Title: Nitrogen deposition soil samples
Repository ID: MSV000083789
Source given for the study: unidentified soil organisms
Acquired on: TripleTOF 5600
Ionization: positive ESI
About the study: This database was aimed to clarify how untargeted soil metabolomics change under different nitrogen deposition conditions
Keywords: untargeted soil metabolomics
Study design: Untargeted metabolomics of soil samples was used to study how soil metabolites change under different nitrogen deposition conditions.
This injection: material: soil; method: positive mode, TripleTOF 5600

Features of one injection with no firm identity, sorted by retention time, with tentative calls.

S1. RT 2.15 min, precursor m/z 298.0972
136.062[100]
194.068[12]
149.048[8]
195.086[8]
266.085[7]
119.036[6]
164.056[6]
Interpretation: [M+H]+ of C11H15N5O3S; a weak lead is 5'-methylthioadenosine, CSCC1OC(n2cnc3c(N)ncnc32)C(O)C1O or something close to it.
Peak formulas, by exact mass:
- 195.086: C8H11N4O2+
- 194.068: C7H8N5O2+
- 164.056: C6H6N5O+
- 136.062: C5H6N5+
- 119.036: C5H3N4+
Structure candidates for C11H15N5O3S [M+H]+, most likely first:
- 0.45 5'-methylthioadenosine, CSCC1OC(n2cnc3c(N)ncnc32)C(O)C1O
- 0.55 something else

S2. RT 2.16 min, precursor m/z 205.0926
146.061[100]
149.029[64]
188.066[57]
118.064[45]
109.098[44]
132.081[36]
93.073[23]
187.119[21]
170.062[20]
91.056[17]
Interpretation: Tentative composition C9H14N2NaO2+. Another ion of the same compound would help confirm this.
Peak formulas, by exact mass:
- 188.066: C9H11NNaO2+
- 146.061: C9H8NO+
- 132.081: C9H10N+
- 91.056: C7H7+

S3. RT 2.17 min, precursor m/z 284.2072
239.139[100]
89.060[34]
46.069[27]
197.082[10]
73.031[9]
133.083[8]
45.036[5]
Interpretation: Tentative composition C12H30NO6+. A better scan would help confirm this. Much of the strong signal is not assigned to this ion.

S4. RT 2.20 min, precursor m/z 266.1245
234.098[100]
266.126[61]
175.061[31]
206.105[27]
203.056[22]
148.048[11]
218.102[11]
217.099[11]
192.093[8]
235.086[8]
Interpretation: Likely formula C11H15N5O3 ([M+H]+, ion C11H16N5O3+).
Peak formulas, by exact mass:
- 266.126: C11H16N5O3+ precursor
- 234.098: C10H12N5O2+
- 218.102: C10H12N5O+
- 203.056: C9H7N4O2+
- 175.061: C8H7N4O+

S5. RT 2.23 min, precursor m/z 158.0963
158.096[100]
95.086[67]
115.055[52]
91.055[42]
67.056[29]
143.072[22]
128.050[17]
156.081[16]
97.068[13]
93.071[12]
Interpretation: Likely formula C11H11N ([M+H]+, ion C11H12N+).

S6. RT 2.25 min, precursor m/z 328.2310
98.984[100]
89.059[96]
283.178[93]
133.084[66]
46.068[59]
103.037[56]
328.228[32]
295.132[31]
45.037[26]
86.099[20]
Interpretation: Tentative composition C14H34NO7+. A better scan would help confirm this. Much of the strong signal is not assigned to this ion.

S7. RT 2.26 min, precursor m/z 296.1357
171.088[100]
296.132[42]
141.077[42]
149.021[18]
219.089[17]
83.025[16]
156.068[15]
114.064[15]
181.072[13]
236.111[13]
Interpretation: Likely formula C12H17N5O4 ([M+H]+, ion C12H18N5O4+).
Peak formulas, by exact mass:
- 219.089: C10H11N4O2+
- 181.072: C7H9N4O2+
- 171.088: C6H11N4O2+
- 141.077: C5H9N4O+
- 83.025: C3H3N2O+

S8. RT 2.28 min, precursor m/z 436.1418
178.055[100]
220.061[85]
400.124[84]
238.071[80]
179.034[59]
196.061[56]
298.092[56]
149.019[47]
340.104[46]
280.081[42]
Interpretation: Tentative composition C17H26NO12+. A better scan would help confirm this.
Peak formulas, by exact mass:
- 400.124: C17H22NO10+
- 340.104: C15H18NO8+
- 298.092: C13H16NO7+
- 238.071: C11H12NO5+
- 220.061: C11H10NO4+
- 196.061: C9H10NO4+
- 179.034: C9H7O4+

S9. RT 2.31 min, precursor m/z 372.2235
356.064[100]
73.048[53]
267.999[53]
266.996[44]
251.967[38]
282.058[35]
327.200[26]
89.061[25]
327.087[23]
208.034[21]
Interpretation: Tentative composition C15H34NO9+. A better scan would help confirm this. Much of the strong signal is not assigned to this ion.

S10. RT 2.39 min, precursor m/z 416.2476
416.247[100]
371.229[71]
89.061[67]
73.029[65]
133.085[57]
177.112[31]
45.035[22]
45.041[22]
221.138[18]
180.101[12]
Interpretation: Likely formula C17H34O10 ([M+NH4]+, ion C17H38NO10+).
Peak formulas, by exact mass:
- 416.247: C17H38NO10+ precursor
- 371.229: C16H35O9+
- 221.138: C10H21O5+
- 180.101: C10H14NO2+
- 177.112: C8H17O4+
- 133.085: C6H13O3+
- 89.061: C4H9O2+
- 73.029: C3H5O2+
- 45.035: C2H5O+
Structure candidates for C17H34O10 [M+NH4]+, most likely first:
- 0.20 O=COCCOCCOCCOCCOCCOCCOCCOCCO (in silico)
- 0.04 O=C(O)CCOCCOCCOCCOCCOCCOCCOCCO
- 0.76 something else

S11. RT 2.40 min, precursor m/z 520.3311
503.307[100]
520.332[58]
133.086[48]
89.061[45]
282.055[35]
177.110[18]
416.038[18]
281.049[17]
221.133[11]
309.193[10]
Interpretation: Tentatively undecaethylene glycol, OCCOCCOCCOCCOCCOCCOCCOCCOCCOCCOCCO (C22H46O12, [M+NH4]+). Class: Organooxygen compounds.
Peak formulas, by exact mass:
- 520.332: C22H50NO12+ precursor
- 503.307: C22H47O12+
- 221.133: C17H17+
- 133.086: C6H13O3+
- 89.061: C4H9O2+
Structure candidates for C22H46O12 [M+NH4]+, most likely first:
- 0.64 undecaethylene glycol, OCCOCCOCCOCCOCCOCCOCCOCCOCCOCCOCCO
- 0.36 something else

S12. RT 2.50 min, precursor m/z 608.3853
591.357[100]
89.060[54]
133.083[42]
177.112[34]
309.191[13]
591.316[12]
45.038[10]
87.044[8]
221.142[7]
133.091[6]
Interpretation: [M+NH4]+ of C26H54O14, probably HO-PEG13-OH, OCCOCCOCCOCCOCCOCCOCCOCCOCCOCCOCCOCCOCCO. Class: Organooxygen compounds.
Peak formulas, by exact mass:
- 591.357: C26H55O14+
- 309.191: C14H29O7+ from *CCOCCOCCOCCOCCOCCOCCO
- 177.112: C8H17O4+ from *CCOCCOCCOCCO
- 89.060: C4H9O2+ from *CCOCCO
- 87.044: C4H7O2+
Structure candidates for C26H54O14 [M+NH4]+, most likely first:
- 0.83 HO-PEG13-OH, OCCOCCOCCOCCOCCOCCOCCOCCOCCOCCOCCOCCOCCO
- 0.17 something else

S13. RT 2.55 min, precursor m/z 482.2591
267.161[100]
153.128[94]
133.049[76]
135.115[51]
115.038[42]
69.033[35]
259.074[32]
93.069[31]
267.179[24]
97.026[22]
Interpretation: Likely formula C21H36O11 ([M+NH4]+, ion C21H40NO11+).
Peak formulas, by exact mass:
- 267.179: C12H27O6+
- 259.074: C18H11O2+
- 153.128: C10H17O+
- 133.049: C5H9O4+
- 115.038: C5H7O3+
- 93.069: C7H9+
- 69.033: C4H5O+

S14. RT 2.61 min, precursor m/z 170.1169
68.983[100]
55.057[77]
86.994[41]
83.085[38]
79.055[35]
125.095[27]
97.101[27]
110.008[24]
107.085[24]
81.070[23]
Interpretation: Likely formula C9H15NO2 ([M+H]+, ion C9H16NO2+). Much of the strong signal is not assigned to this ion.

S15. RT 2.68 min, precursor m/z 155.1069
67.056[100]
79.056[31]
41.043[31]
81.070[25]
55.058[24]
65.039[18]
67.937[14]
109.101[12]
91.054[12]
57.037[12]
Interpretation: Likely formula C9H14O2 ([M+H]+, ion C9H15O2+). Much of the strong signal is not assigned to this ion.

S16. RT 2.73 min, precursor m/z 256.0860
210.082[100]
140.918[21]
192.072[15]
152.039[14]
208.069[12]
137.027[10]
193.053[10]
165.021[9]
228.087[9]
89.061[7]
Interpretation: Mass differences fit CH2O2 to 210.082, CH2O2 + H2O to 192.072. Low-mass fragments fit 89.061 C4H9O2+. No confident formula. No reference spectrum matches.

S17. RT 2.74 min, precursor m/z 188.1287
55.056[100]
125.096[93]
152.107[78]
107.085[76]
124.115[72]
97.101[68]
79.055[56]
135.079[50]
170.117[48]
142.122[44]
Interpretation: Likely formula C9H17NO3 ([M+H]+, ion C9H18NO3+).
Peak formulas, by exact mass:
- 170.117: C9H16NO2+
- 152.107: C9H14NO+
- 142.122: C8H16NO+
- 135.079: C9H11O+
- 125.096: C8H13O+
- 107.085: C8H11+
- 97.101: C7H13+
- 79.055: C6H7+
Structure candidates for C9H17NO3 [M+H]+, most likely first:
- 0.52 9-amino-9-oxononanoic acid, NC(=O)CCCCCCCC(=O)O
- 0.07 8-amino-7-oxononanoic acid, CC(N)C(=O)CCCCCC(=O)O
- 0.05 8-amino-2-methyl-8-oxooctanoic acid, CC(CCCCCC(N)=O)C(=O)O
- 0.36 something else

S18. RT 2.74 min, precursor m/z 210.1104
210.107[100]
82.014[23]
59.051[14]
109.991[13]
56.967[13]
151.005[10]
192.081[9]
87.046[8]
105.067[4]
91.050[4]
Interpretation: Low-mass fragments fit 87.046 C4H7O2+, 59.051 C3H7O+. No confident formula. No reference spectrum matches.

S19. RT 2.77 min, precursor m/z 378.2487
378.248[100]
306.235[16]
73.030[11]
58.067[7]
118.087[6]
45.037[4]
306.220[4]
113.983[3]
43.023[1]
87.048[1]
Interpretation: Tentative composition C18H36NO7+. A better scan would help confirm this.

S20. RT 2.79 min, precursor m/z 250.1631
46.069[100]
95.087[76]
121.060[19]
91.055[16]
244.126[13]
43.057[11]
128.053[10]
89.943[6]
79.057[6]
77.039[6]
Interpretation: Low-mass fragments fit 91.055 C7H7+, 77.039 C6H5+. No confident formula. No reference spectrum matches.

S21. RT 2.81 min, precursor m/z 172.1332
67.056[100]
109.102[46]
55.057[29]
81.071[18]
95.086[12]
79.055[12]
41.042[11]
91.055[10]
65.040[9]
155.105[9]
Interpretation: Composition C9H18NO2+; not identified further. Much of the strong signal is not assigned to this ion.

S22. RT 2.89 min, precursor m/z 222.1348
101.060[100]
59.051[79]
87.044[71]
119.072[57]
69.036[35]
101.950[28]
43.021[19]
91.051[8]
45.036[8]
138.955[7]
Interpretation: Tentative composition C9H20NO5+. Another ion of the same compound would help confirm this.
Peak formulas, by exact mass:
- 101.060: C5H9O2+
- 87.044: C4H7O2+

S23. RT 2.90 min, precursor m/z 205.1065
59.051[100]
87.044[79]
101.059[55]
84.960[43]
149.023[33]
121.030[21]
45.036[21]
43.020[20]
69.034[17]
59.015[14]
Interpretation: Likely formula C9H16O5 ([M+H]+, ion C9H17O5+). Much of the strong signal is not assigned to this ion.

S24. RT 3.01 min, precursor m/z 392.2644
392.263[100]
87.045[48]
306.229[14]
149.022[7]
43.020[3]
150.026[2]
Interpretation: Tentative formulas, best first: C19H38NO7+ 0.55. If C19H38NO7+: assigned ions: 306.229 C15H32NO5+, 149.022 C8H5O3+, 87.045 C4H7O2+. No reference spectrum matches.

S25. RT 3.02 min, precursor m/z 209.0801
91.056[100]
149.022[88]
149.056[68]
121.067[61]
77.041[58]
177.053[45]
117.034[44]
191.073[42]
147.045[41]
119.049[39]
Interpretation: Composition C11H13O4+; not identified further.
Peak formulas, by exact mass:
- 177.053: C10H9O3+
- 149.022: C8H5O3+
- 147.045: C9H7O2+
- 121.067: C8H9O+
- 119.049: C8H7O+
- 117.034: C8H5O+

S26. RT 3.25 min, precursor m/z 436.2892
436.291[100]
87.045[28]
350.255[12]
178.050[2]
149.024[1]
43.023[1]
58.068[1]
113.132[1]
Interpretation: Low-mass fragments fit 87.045 C4H7O2+. Tentative formulas, best first: C21H42NO8+ 0.46; C25H42NO3S+ 0.13. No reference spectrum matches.

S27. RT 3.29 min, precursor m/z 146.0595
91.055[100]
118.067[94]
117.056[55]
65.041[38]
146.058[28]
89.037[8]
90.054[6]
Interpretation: Composition C9H8NO+; not identified further. A better scan would help confirm this.
Peak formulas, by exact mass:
- 91.055: C7H7+
- 89.037: C7H5+

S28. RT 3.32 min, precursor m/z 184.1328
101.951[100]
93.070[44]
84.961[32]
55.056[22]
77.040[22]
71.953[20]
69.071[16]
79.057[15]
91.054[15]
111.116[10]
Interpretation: Composition C10H18NO2+; not identified further. Much of the strong signal is not assigned to this ion.

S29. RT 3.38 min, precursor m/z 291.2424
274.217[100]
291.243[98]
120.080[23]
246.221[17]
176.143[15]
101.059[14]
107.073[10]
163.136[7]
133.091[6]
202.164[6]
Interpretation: Likely formula C18H30N2O ([M+H]+, ion C18H31N2O+).
Peak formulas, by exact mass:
- 291.243: C18H31N2O+ precursor
- 274.217: C18H28NO+
- 246.221: C17H28N+
- 176.143: C12H18N+
- 120.080: C8H10N+

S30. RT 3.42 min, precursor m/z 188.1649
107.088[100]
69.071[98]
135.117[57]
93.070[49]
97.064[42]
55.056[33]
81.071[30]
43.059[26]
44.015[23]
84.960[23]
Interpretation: Likely formula C10H21NO2 ([M+H]+, ion C10H22NO2+).
Peak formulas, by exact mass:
- 135.117: C10H15+
- 97.064: C6H9O+
- 93.070: C7H9+
- 81.071: C6H9+
- 69.071: C5H9+
- 44.015: CH2NO+

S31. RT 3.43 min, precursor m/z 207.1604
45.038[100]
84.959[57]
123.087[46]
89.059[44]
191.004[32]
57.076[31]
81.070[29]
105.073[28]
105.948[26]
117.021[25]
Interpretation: Composition C10H23O4+; not identified further. A better scan would help confirm this. Much of the strong signal is not assigned to this ion.

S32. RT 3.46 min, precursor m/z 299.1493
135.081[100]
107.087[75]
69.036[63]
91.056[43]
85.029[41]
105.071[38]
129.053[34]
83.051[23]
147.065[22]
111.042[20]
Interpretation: Low-mass fragments fit 107.087 C8H11+, 105.071 C8H9+, 83.051 C5H7O+. No confident formula. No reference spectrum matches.

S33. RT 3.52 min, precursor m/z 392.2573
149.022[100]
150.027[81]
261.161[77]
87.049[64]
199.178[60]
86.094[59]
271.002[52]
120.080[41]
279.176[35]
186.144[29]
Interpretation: Composition C21H34N3O4+; not identified further. A better scan would help confirm this.

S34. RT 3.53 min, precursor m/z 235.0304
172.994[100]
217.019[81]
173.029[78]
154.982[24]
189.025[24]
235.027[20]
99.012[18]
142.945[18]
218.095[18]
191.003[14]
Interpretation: Mass differences fit H2O to 217.019, CH2O2 to 189.025. Tentative formulas, best first: C7H12N2O3PS+ 0.25. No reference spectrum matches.
